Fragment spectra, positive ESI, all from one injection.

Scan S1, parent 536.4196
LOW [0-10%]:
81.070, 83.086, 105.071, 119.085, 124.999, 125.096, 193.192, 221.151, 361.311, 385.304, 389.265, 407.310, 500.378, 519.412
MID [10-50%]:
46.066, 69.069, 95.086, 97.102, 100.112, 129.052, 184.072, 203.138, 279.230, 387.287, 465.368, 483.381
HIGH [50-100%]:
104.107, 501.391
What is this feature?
Fragments with one fitting formula: 119.085 C9H11+, 104.107 C5H14NO+, 100.112 C6H14N+, 97.102 C7H13+, 95.086 C7H11+, 83.086 C6H11+, 81.070 C6H9+, 69.069 C5H9+, 46.066 C2H8N+.

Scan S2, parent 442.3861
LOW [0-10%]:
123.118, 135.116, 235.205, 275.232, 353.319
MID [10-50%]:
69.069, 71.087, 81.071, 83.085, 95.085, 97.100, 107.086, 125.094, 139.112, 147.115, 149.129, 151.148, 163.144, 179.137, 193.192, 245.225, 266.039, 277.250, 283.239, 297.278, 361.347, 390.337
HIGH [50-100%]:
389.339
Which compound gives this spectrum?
Tentative formulas, best first: C26H52NO4+ (64% of fragment height). Fragments with one fitting formula: 163.144 C7H19N2O2+, 151.148 C11H19+, 107.086 C8H11+, 97.100 C7H13+, 95.085 C7H11+, 83.085 C6H11+, 81.071 C6H9+, 71.087 C5H11+, 69.069 C5H9+.

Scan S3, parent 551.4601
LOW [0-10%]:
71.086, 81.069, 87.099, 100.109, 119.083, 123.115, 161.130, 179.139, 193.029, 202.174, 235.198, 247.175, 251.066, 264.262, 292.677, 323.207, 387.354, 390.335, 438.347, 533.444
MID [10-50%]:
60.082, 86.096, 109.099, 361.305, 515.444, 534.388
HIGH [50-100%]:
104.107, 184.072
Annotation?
Fragments with one fitting formula: 104.107 C5H14NO+, 86.096 C5H12N+, 60.082 C3H10N+.

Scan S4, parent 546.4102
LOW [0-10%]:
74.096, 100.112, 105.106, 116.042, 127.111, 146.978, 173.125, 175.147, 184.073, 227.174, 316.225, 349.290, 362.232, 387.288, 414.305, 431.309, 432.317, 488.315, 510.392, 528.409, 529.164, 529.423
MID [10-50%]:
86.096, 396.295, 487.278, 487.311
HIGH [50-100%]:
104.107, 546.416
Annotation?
Fragments with one fitting formula: 104.107 C5H14NO+, 100.112 C6H14N+, 86.096 C5H12N+, 74.096 C4H12N+.

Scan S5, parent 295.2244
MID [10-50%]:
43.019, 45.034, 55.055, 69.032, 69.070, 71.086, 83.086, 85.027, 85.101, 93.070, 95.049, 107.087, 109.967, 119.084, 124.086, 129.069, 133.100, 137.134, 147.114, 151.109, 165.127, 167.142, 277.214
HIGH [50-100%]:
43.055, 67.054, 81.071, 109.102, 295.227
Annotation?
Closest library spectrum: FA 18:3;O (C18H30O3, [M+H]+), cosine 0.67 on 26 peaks; too weak to name it. Tentative formulas, best first: C14H27N6O+ (82% of fragment height); C16H32NaO3+ (80% of fragment height). Top candidate: [M+H]+ of C14H26N6O. Under C14H27N6O+: fragment formulas: 277.214 C14H25N6+, 133.100 C10H13+, 129.069 C10H9+, 124.086 C6H10N3+, 119.084 C9H11+, 109.102 C8H13+, 95.049 C6H7O+, 93.070 C7H9+, 85.101 C6H13+, 83.086 C6H11+, 81.071 C6H9+, 71.086 C5H11+, 69.070 C5H9+, 67.054 C5H7+, 55.055 C4H7+, 45.034 C2H5O+, 43.055 C3H7+. Mass differences fit H2O to 277.214.

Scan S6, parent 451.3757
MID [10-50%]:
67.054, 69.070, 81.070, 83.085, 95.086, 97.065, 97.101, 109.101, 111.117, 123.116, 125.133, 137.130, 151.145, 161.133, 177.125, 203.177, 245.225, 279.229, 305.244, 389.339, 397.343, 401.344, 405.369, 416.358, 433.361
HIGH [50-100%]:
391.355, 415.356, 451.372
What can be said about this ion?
Tentative formulas, best first: C28H51O4+ (77% of fragment height). Mass differences fit 2 H2O to 415.356, CH2O2 to 405.369, 3 H2O to 397.343, C2H4O2 to 391.355. Fragments with one fitting formula: 161.133 C12H17+, 125.133 C9H17+, 111.117 C8H15+, 109.101 C8H13+, 97.101 C7H13+, 95.086 C7H11+, 83.085 C6H11+, 81.070 C6H9+, 69.070 C5H9+, 67.054 C5H7+.

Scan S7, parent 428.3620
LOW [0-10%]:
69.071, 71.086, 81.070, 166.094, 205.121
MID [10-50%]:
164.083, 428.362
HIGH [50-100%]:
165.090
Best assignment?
Ion C29H47O2+, likely [M+H]+ of C29H46O2; structure open. What was isolated is the M+1 isotope of that ion.

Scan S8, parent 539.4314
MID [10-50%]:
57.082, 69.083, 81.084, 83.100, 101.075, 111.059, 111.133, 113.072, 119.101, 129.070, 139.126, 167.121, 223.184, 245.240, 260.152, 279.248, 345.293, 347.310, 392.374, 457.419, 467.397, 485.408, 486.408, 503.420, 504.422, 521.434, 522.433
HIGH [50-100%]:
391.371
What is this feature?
Tentative composition C32H59O6+. A better scan would help confirm this. Some main peaks are unassigned, so the spectrum may be mixed.

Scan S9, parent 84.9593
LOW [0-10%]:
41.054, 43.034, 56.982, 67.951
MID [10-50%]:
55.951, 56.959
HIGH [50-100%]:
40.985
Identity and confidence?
Likely inorganic or metal-containing ion.

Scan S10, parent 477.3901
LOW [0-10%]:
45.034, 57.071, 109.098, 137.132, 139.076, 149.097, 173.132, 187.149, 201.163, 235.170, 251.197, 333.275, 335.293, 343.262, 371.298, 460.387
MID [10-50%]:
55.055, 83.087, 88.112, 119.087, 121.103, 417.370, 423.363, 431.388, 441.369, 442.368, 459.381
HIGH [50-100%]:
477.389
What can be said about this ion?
Tentative formulas, best first: C25H53N2O6+ (67% of fragment height). Mass differences fit H2O to 459.381, 2 H2O to 441.369, C2H4O2 to 417.370. Fragments with one fitting formula: 173.132 C13H17+, 149.097 C10H13O+, 137.132 C10H17+, 119.087 C9H11+, 88.112 C5H14N+, 57.071 C4H9+, 55.055 C4H7+, 45.034 C2H5O+.

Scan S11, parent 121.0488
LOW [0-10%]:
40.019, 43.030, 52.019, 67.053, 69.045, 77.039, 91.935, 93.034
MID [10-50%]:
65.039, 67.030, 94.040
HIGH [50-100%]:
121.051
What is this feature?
Ion C5H5N4+, likely [M+H]+ of C5H4N4; structure open.
Peak formulas, by exact mass: m/z 52.019 C3H2N+; m/z 67.030 C3H3N2+; m/z 94.040 C4H4N3+; m/z 121.051 precursor
Ranked candidates for C5H4N4 [M+H]+: Purine, c1ncc2nc[nH]c2n1: 23%; 2-(1H-azirin-2-yl)-1,3,5-triazine, C1=C(c2ncncn2)N1: 3%; other: 74%

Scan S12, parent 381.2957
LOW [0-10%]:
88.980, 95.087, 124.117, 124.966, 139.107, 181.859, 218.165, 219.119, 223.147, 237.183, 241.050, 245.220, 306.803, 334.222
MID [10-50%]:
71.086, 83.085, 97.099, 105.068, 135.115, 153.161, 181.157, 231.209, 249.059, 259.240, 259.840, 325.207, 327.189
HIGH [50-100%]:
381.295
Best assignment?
Fragments with one fitting formula: 95.087 C7H11+, 83.085 C6H11+, 71.086 C5H11+.

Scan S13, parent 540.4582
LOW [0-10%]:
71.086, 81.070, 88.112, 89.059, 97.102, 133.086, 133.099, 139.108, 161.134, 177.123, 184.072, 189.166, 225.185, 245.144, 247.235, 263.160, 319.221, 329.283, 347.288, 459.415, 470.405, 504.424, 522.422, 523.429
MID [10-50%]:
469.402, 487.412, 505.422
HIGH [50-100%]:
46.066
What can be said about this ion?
Mass differences fit H2O + NH3 to 505.422. Fragments with one fitting formula: 97.102 C7H13+, 89.059 C4H9O2+, 81.070 C6H9+, 46.066 C2H8N+.

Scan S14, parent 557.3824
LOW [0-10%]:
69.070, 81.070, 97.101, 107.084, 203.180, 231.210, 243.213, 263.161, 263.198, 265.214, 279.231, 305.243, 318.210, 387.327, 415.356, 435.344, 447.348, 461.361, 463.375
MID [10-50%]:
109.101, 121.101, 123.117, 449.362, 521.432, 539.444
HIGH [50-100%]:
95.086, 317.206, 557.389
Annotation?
Fragments with one fitting formula: 123.117 C9H15+, 121.101 C9H13+, 109.101 C8H13+, 97.101 C7H13+, 95.086 C7H11+, 81.070 C6H9+, 69.070 C5H9+.

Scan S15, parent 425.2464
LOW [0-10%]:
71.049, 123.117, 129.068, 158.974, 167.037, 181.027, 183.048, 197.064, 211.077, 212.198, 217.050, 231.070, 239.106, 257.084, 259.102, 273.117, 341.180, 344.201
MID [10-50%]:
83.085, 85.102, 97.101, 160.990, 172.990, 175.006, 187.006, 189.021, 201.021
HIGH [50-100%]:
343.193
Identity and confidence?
Tentative formulas, best first: C22H37N2O4S+ (97% of fragment height). Fragments with one fitting formula: 123.117 C9H15+, 97.101 C7H13+, 85.102 C6H13+, 83.085 C6H11+.

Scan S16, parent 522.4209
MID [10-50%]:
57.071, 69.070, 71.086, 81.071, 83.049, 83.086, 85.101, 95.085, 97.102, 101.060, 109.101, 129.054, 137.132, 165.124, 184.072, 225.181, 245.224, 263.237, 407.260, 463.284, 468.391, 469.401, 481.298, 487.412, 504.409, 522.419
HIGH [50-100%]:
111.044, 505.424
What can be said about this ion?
Mass differences fit H2O to 504.409, 3 H2O to 468.391. Fragments with one fitting formula: 137.132 C10H17+, 109.101 C8H13+, 97.102 C7H13+, 95.085 C7H11+, 85.101 C6H13+, 83.086 C6H11+, 81.071 C6H9+, 71.086 C5H11+, 69.070 C5H9+.

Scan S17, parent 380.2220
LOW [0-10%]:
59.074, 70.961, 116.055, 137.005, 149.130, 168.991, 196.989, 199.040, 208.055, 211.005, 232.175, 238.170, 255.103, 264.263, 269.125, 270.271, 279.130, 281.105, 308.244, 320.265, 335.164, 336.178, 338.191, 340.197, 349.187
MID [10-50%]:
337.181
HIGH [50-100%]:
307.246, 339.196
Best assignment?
Tentative formulas, best first: C16H34N3O5S+ (68% of fragment height).

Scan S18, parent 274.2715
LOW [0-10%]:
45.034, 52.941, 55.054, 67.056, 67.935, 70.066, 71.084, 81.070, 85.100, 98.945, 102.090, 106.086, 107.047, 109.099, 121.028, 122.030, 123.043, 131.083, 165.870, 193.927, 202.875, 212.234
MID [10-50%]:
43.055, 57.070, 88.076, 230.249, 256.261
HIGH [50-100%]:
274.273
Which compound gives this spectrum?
Mass differences fit H2O to 256.261. Fragments with one fitting formula: 106.086 C4H12NO2+, 85.100 C6H13+, 70.066 C4H8N+, 57.070 C4H9+, 55.054 C4H7+, 45.034 C2H5O+, 43.055 C3H7+.

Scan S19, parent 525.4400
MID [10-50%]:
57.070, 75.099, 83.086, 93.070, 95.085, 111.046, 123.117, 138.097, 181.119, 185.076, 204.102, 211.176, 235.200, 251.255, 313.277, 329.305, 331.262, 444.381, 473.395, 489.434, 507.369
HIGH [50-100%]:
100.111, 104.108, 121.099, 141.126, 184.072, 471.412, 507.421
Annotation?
Fragments with one fitting formula: 123.117 C9H15+, 100.111 C6H14N+, 95.085 C7H11+, 93.070 C7H9+, 83.086 C6H11+, 57.070 C4H9+.

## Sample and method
Organism or sample type: Homo sapiens
Acquired on: 6545 Q-TOF LC/MS
Project: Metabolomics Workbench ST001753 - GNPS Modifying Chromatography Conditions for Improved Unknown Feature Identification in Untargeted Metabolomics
